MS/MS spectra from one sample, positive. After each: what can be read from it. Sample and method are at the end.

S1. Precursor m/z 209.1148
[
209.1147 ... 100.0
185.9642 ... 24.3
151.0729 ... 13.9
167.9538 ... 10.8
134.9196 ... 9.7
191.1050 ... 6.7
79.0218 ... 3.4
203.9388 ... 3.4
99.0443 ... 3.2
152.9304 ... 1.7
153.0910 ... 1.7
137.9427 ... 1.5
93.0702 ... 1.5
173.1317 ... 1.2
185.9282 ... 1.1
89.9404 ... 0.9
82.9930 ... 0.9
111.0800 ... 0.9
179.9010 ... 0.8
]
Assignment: The ion is C10H18NaO3+. This scan alone may not settle the call. Retention time: 92 s.

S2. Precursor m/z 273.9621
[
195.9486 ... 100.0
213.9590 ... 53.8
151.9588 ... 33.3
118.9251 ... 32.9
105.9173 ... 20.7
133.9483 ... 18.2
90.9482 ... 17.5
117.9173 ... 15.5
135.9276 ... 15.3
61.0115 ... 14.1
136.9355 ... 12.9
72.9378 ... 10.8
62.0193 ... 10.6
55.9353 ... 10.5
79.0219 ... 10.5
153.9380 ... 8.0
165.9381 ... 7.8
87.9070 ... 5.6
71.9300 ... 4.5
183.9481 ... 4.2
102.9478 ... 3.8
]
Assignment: Likely inorganic or metal-containing ion. Estimated probability 0.80. Retention time: 104 s.

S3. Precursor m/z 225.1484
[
99.0444 ... 100.0 (C5H7O2+)
183.1378 ... 80.0 (C11H19O2+ loss of C2H2O)
165.0067 ... 61.0
225.1478 ... 44.7 (C13H21O3+ (precursor))
97.0653 ... 44.3 (C6H9O+)
167.1064 ... 41.7 (C10H15O2+ loss of C3H6O)
165.1273 ... 38.1 (C11H17O+ loss of C2H4O2)
107.0857 ... 35.5 (C8H11+)
109.0652 ... 33.5 (C7H9O+)
149.0961 ... 30.3 (C10H13O+ loss of C3H8O2)
207.1377 ... 30.0 (C13H19O2+ loss of H2O)
123.1170 ... 29.6 (C9H15+)
123.0803 ... 26.0 (C8H11O+)
71.0499 ... 23.6 (C4H7O+)
137.0117 ... 20.5
125.0964 ... 19.0 (C8H13O+)
121.1009 ... 19.0 (C9H13+)
62.0192 ... 17.4
189.1276 ... 13.3 (C13H17O+ loss of 2 H2O)
83.0860 ... 12.7 (C6H11+)
147.1165 ... 12.1 (C11H15+ loss of C2H6O3)
183.0165 ... 10.5
63.0225 ... 9.8 (C5H3+)
139.1113 ... 9.3 (C9H15O+ loss of C4H6O2)
81.0701 ... 9.2 (C6H9+)
111.1169 ... 5.1 (C8H15+)
156.9760 ... 4.8
101.0602 ... 4.8 (C5H9O2+)
57.0707 ... 4.7 (C4H9+)
95.0494 ... 4.6 (C6H7O+)
95.0857 ... 4.4 (C7H11+)
161.1322 ... 4.4 (C12H17+ loss of CH2O2 + H2O)
146.9955 ... 4.1
155.0218 ... 3.7
119.0007 ... 3.7
113.0960 ... 3.6
]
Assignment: Likely formula C13H20O3 ([M+H]+, ion C13H21O3+). Estimated probability 0.82. Retention time: 106 s.

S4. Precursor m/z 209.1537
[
99.0445 ... 100.0 (C5H7O2+)
185.9643 ... 79.0
153.0909 ... 62.3 (C9H13O2+ loss of C4H8)
133.1013 ... 57.4 (C10H13+ loss of C3H8O2)
167.9538 ... 36.5
71.0500 ... 36.2 (C4H7O+)
134.9200 ... 30.2
93.0703 ... 29.5 (C7H9+)
191.1429 ... 25.6 (C13H19O+ loss of H2O)
173.1317 ... 19.1
209.1534 ... 18.5 (C13H21O2+ (precursor))
111.0806 ... 18.0 (C7H11O+ loss of C6H10O)
151.1117 ... 16.8 (C10H15O+ loss of C3H6O)
81.0704 ... 15.5 (C6H9+)
135.0805 ... 14.3 (C9H11O+ loss of C4H10O)
109.0653 ... 12.5 (C7H9O+)
131.0854 ... 12.1 (C10H11+ loss of C3H10O2)
79.0218 ... 10.7
105.0701 ... 10.4 (C8H9+)
107.0858 ... 10.4 (C8H11+)
149.1325 ... 8.6 (C11H17+ loss of C2H4O2)
203.9382 ... 8.5
152.9298 ... 8.5
119.0854 ... 8.1 (C9H11+ loss of C4H10O2)
85.0652 ... 7.8 (C5H9O+)
121.1011 ... 7.7 (C9H13+ loss of C4H8O2)
95.0859 ... 7.6 (C7H11+)
109.1018 ... 7.3 (C8H13+)
145.1010 ... 4.3 (C11H13+ loss of C2H8O2)
149.0958 ... 4.2 (C10H13O+ loss of C3H8O)
137.9432 ... 4.1
71.9299 ... 4.1
95.0495 ... 3.6
69.0707 ... 3.3
147.1171 ... 3.1
]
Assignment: Likely formula C13H20O2 ([M+H]+, ion C13H21O2+). Estimated probability 0.75. Retention time: 107 s.

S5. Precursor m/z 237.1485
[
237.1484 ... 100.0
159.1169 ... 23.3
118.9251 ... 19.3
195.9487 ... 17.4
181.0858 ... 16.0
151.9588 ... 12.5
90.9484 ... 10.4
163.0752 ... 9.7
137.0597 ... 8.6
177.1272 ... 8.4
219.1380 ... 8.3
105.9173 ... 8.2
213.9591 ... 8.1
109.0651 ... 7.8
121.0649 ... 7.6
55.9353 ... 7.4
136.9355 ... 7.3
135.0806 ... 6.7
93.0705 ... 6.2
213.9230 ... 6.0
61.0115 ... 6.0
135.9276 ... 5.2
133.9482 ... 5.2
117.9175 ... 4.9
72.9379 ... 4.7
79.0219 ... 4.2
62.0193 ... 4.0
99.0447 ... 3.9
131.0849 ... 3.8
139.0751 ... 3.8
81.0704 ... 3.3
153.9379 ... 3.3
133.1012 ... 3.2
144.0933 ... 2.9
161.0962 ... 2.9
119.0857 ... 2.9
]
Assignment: Likely formula C14H20O3 ([M+H]+, ion C14H21O3+). Retention time: 125 s.

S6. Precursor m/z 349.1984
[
349.1981 ... 100.0 (C18H30NaO5+ (precursor))
233.1143 ... 63.2 (C12H18NaO3+)
317.1717 ... 34.9 (C17H26NaO4+ loss of CH4O)
177.0881 ... 12.9 (C9H14NaO2+)
150.0648 ... 4.2
149.0574 ... 3.8 (C7H10NaO2+)
331.1900 ... 2.9 (C18H28NaO4+ loss of H2O)
273.1473 ... 2.6 (C15H22NaO3+ loss of C3H8O2)
]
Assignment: Tentative composition C18H30NaO5+. Estimated probability 0.54. Retention time: 135 s.
Ranked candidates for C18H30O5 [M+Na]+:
  0.06 CCC=C(C)C=CCCCC1(OC)CC(C)C(CC(=O)O)OO1
  0.04 CCC=CC=CCCCC1(OC)CCC(C(C)C(=O)OC)OO1
  0.90 other

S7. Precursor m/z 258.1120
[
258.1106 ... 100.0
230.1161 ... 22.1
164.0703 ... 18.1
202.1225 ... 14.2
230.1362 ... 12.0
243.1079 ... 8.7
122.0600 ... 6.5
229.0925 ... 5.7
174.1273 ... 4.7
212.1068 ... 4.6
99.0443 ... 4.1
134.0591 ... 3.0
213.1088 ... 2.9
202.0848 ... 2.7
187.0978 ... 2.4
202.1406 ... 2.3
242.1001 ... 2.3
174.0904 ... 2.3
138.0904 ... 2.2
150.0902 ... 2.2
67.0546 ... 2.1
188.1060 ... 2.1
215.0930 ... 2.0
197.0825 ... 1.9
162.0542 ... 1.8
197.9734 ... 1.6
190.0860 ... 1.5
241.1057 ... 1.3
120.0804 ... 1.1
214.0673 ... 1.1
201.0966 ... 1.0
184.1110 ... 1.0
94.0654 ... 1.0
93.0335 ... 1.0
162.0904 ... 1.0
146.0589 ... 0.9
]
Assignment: Precursor loses CH2O2 to 212.1068. Low-mass fragments fit 67.0546 C5H7+. Retention time: 136 s.

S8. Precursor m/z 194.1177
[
194.1175 ... 100.0 (C11H16NO2+ (precursor))
135.0441 ... 64.1 (C8H7O2+ loss of C3H9N)
58.0660 ... 19.1 (C3H8N+)
107.0496 ... 5.3 (C7H7O+ loss of C4H9NO)
88.9529 ... 5.3
61.0115 ... 3.8
116.9298 ... 3.7
134.9407 ... 3.5
149.9637 ... 2.6
103.9221 ... 2.3
]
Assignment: Tentative composition C11H16NO2+. This spectrum alone may not be enough to confirm it. Estimated probability 0.67. Retention time: 139 s.

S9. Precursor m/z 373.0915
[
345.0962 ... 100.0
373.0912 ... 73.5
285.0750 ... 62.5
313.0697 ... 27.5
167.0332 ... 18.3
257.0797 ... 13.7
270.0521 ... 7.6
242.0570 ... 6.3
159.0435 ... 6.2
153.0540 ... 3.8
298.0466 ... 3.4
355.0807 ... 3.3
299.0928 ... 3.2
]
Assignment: Precursor loses CO to 345.0962, C2H4O2 to 313.0697. Tentative formulas, best first: C13H18N4O7P+, score 0.14. Retention time: 141 s.

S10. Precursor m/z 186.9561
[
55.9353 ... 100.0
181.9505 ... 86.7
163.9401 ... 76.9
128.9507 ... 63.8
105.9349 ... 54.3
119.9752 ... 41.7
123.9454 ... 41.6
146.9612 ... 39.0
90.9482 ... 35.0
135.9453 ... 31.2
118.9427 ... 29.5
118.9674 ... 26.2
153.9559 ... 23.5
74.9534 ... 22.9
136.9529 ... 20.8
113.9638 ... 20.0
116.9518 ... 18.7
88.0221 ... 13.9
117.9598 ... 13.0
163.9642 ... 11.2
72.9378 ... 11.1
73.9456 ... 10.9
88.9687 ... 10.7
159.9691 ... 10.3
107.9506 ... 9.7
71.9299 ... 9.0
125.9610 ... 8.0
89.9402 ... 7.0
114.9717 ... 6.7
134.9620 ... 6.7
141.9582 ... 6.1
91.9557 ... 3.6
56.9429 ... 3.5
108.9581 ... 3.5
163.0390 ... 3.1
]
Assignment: Likely inorganic or metal-containing ion. Estimated probability 0.80. Retention time: 141 s.

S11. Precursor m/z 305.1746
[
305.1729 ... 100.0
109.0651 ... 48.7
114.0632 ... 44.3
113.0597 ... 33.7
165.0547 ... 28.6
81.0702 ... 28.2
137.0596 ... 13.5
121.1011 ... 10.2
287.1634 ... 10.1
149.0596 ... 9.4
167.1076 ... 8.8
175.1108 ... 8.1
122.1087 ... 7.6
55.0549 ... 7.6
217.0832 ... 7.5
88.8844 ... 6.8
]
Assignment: Precursor loses H2O to 287.1634. Low-mass fragments fit 121.1011 C9H13+, 81.0702 C6H9+, 55.0549 C4H7+. Retention time: 143 s.

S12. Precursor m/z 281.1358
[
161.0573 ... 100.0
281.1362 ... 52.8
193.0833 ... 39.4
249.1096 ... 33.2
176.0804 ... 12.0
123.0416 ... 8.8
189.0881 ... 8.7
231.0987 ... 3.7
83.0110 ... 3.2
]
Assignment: Precursor loses CH4O to 249.1096. Retention time: 144 s.

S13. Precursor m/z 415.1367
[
415.1358 ... 100.0 (C20H24NaO8+ (precursor))
383.1100 ... 89.6 (C19H20NaO7+ loss of CH4O)
328.0914 ... 38.5 (C16H17NaO6+•)
397.1250 ... 14.5 (C20H22NaO7+ loss of H2O)
357.0943 ... 7.5 (C17H18NaO7+ loss of C3H6O)
299.0516 ... 6.2
255.0625 ... 6.1 (C13H12NaO4+)
299.0889 ... 5.8 (C15H16NaO5+)
255.0269 ... 5.2 (C12H8NaO5+)
240.0400 ... 3.0
345.0956 ... 2.9
214.0244 ... 2.8
]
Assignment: Tentative composition C20H24NaO8+. Estimated probability 0.61. Retention time: 154 s.

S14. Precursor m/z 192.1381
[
105.0701 ... 100.0 (C8H9+ loss of C4H9NO)
136.1119 ... 96.4 (C9H14N+ loss of C3H4O)
192.1379 ... 48.7 (C12H18NO+ (precursor))
150.9506 ... 6.2
61.0116 ... 5.0
168.9617 ... 3.4
133.0644 ... 3.4
88.0760 ... 3.0
]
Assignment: [M+H]+ of C12H17NO, probably N-methyl-N-(2-phenylethyl)propanamide, CCC(=O)N(C)CCc1ccccc1. Estimated probability 0.72. Retention time: 155 s.
Ranked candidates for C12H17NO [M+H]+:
  0.72 N-methyl-N-(2-phenylethyl)propanamide, CCC(=O)N(C)CCc1ccccc1
  0.28 other

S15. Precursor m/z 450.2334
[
433.2068 ... 100.0 (C20H33O10+ loss of NH3)
155.0702 ... 92.9 (C8H11O3+)
173.0810 ... 23.1 (C8H13O4+)
111.0445 ... 15.0 (C6H7O2+)
217.1068 ... 12.7 (C10H17O5+)
83.0496 ... 7.7 (C5H7O+)
389.1813 ... 7.7 (C18H29O9+ loss of C2H7NO)
450.2369 ... 6.9 (C20H36NO10+ (precursor))
127.0753 ... 6.4 (C7H11O2+)
381.4522 ... 3.9
]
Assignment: [M+NH4]+ of C20H32O10, probably 1,4,7,14,17,20-hexaoxacyclohexacosane-8,13,21,26-tetrone, O=C1CCCCC(=O)OCCOCCOC(=O)CCCCC(=O)OCCOCCO1. Estimated probability 0.72. Retention time: 159 s.
Ranked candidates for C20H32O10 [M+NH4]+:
  0.72 1,4,7,14,17,20-hexaoxacyclohexacosane-8,13,21,26-tetrone, O=C1CCCCC(=O)OCCOCCOC(=O)CCCCC(=O)OCCOCCO1
  0.28 other

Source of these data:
Species: Acalypha siamensis
Acquired on: Q Exactive
Preparation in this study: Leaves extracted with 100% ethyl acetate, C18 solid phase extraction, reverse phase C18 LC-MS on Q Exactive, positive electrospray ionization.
Material: leaves
Method: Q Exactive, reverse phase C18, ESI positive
Extract: ethyl acetate (100%)
Study: sdiv ecometabolomics toydataset
